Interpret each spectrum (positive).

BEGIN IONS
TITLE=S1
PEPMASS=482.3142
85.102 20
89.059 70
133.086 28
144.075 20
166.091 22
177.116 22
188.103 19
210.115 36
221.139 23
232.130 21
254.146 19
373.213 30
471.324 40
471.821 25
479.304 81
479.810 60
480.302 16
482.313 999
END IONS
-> No formula scored well. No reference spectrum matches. RT = 417 s

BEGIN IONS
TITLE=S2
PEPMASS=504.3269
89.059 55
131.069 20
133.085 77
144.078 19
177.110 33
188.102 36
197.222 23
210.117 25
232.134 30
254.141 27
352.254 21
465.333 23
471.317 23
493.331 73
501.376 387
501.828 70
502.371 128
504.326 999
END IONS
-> Small ions: 133.085 C6H13O3+, 89.059 C4H9O2+. No formula scored well. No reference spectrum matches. RT = 416 s

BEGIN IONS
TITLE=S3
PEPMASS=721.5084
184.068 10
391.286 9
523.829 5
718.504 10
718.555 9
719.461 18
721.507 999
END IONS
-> Ion formula probably C36H74NaO12+. Another ion of the same compound would help confirm this. RT = 414 s

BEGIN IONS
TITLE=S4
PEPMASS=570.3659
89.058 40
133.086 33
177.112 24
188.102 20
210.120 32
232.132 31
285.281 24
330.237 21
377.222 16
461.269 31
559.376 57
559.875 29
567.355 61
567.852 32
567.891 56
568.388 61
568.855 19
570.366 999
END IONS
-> Small ions: 133.086 C6H13O3+. No formula scored well. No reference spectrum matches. RT = 412 s

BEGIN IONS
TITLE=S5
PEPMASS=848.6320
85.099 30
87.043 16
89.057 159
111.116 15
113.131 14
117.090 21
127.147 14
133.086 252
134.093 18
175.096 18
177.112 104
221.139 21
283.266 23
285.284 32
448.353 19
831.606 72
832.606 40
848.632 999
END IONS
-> [M+NH4]+ of C42H86O15; a weak lead is CCCCCCCCCCCCCCOCCOCCOCCOCCOCCOCCOCCOCCOCCOCCOCCOCCOCCOCCO or something close to it. Class: Organooxygen compounds. Confidence 0.51. RT = 418 s.
Assigned peaks: m/z 848.632 C42H90NO15+ (precursor); m/z 831.606 C42H87O15+ (loss of NH3); m/z 221.139 C10H21O5+; m/z 175.096 C8H15O4+; m/z 133.086 C6H13O3+; m/z 113.131 C8H17+; m/z 111.116 C8H15+
Candidates for C42H86O15 [M+NH4]+, with the chance of each: CCCCCCCCCCCCCCOCCOCCOCCOCCOCCOCCOCCOCCOCCOCCOCCOCCOCCOCCO, p=38%; not listed, p=62%

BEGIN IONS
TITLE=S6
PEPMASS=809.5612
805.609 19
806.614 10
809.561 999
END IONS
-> Ion formula probably C40H82NaO14+. Another ion of the same compound would help confirm this. RT = 418 s

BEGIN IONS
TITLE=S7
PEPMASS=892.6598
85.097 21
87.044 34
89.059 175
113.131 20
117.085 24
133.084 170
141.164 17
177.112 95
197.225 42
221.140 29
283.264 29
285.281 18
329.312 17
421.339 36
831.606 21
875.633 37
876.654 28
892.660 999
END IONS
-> Ion formula probably C44H94NO16+. This scan alone may not settle the call. Confidence 0.88. RT = 417 s.
Assigned peaks: m/z 892.660 C44H94NO16+ (precursor); m/z 831.606 C42H87O15+ (loss of C2H7NO); m/z 221.140 C13H19NO2+•; m/z 141.164 C10H21+; m/z 89.059 C4H9O2+; m/z 87.044 C4H7O2+

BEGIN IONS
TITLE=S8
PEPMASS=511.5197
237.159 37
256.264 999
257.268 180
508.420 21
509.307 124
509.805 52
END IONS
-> Possibly a dimer of the ion at 256.264. Formula candidates: C32H67N2O2+ (score 0.51, explains 36%). Top candidate: [M+H]+ of C32H66N2O2. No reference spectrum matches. RT = 415 s
